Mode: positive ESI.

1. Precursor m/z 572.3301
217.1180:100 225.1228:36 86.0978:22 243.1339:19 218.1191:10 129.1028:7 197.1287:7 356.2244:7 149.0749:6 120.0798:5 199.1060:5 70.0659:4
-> Likely formula C26H45N5O9 ([M+H]+, ion C26H46N5O9+). Likely class: Polypeptides. Retention 3.6 min.
Peaks: 243.1339 C11H19N2O4+ | 225.1228 C11H17N2O3+ | 217.1180 C9H17N2O4+ | 197.1287 C10H17N2O2+ | 129.1028 C6H13N2O+ | 120.0798 C8H10N+ | 70.0659 C4H8N+

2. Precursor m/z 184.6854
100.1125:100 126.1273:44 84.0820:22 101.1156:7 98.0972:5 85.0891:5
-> Unknown. Retention 3.7 min.

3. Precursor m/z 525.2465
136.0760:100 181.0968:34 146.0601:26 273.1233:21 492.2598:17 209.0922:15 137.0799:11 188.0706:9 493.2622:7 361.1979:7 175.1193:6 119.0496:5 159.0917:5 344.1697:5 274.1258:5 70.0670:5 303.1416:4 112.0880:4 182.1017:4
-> By mass alone: 159.0917 C10H11N2+, 136.0760 C8H10NO+. Often a marker: 136.0760 (tyrosine immonium); isomers are possible. Retention 3.7 min.

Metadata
Species: Solanum tuberosum
MS platform: maXis
Preparation in this study: C18 reversed-phase UHPLC on a Bruker maXis Impact, positive polarity, LC-MS and LC-MS/MS.
Method: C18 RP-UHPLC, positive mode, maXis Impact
Data set: Food potato 2018
Keywords: Food, potato
